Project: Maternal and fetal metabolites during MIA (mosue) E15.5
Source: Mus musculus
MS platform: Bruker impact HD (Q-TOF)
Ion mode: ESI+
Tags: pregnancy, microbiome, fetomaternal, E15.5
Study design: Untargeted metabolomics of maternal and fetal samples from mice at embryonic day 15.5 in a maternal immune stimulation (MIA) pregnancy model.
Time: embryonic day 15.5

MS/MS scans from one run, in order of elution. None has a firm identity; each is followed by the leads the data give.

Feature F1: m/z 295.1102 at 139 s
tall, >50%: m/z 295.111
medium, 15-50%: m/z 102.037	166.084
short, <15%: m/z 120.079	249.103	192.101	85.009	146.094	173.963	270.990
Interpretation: Neutral losses: CH2O2 to 249.103.

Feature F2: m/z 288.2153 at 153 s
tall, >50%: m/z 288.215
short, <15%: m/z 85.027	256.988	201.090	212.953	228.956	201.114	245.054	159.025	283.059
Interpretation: Ion formula C15H30NO4+; adduct and structure open. A better scan would help confirm this.

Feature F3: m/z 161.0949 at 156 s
tall, >50%: m/z 129.069 [C10H9+]
medium, 15-50%: m/z 131.086 [C10H11+]	161.096 [precursor]	155.060
short, <15%: m/z 128.062	86.095	127.092	116.067	97.987	113.960
Interpretation: Tentative composition C11H13O+. This spectrum alone may not be enough to confirm it.

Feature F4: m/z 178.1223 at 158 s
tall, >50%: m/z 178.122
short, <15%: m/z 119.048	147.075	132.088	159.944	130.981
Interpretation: Ion formula C11H16NO+; adduct and structure open.

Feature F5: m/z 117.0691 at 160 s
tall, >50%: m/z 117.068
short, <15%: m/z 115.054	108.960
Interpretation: Ion formula C9H9+; adduct and structure open.

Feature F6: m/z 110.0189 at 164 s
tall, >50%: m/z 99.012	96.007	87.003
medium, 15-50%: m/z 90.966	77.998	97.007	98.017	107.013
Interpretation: Probably not a sample metabolite as such: magnesium adduct ion, MgC2H7O2Na+.

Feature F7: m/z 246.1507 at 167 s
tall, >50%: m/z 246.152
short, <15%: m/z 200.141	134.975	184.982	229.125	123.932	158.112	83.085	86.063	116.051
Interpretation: Tentative composition C12H24NO2S+. A better scan would help confirm this.

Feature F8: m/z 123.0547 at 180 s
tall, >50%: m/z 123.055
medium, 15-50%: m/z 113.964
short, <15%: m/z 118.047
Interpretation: Reads as inorganic or metal-containing ion. A better scan would help confirm this.

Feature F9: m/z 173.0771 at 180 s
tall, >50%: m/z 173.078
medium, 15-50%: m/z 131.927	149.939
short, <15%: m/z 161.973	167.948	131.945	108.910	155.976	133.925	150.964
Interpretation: Reads as inorganic or metal-containing ion.

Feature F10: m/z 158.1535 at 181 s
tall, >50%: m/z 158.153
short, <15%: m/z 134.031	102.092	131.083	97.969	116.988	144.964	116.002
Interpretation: Tentative composition C9H20NO+.

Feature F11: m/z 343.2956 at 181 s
tall, >50%: m/z 240.232 [C15H30NO+]
medium, 15-50%: m/z 343.296 [precursor]
short, <15%: m/z 241.235
Interpretation: Ion formula C19H39N2O3+; adduct and structure open. A better scan would help confirm this.

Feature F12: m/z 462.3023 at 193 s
tall, >50%: m/z 462.303 [precursor]
medium, 15-50%: m/z 444.291 [C27H42NO2S+]	190.089 [C8H16NO2S+]	213.162 [C16H21+]
short, <15%: m/z 381.257 [C26H37S+]	214.164	445.293	317.153	427.267	323.273
Interpretation: Tentative composition C27H44NO3S+.
Possible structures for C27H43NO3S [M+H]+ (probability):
CC(=O)C1CCC2C3CCC4CC(O)C(N5CCSC(C)(C)C5)CC4(C)C3C(=O)CC12C (0.15)
other (0.85)

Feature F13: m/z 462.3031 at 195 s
tall, >50%: m/z 462.304 [precursor]
medium, 15-50%: m/z 444.293 [C27H42NO2S+]	190.090 [C8H16NO2S+]
short, <15%: m/z 445.296	213.164	323.273 [C24H35+]	427.268	159.115	88.038 [C3H6NO2+]	253.191
Interpretation: Tentative composition C27H44NO3S+.

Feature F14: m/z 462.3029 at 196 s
tall, >50%: m/z 462.303 [precursor]
medium, 15-50%: m/z 444.293 [C27H42NO2S+]	190.090 [C8H16NO2S+]
short, <15%: m/z 427.262 [C27H39O2S+]	213.164 [C16H21+]	445.298	323.276 [C21H39S+]	253.193 [C19H25+]	147.116 [C11H15+]	183.114
Interpretation: Tentative composition C27H44NO3S+.

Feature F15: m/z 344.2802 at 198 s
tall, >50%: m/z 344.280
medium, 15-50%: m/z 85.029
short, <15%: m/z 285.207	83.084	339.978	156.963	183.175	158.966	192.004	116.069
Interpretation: Neutral losses: C3H9N to 285.207. Low-mass fragments fit 116.069 C5H10NO2+.
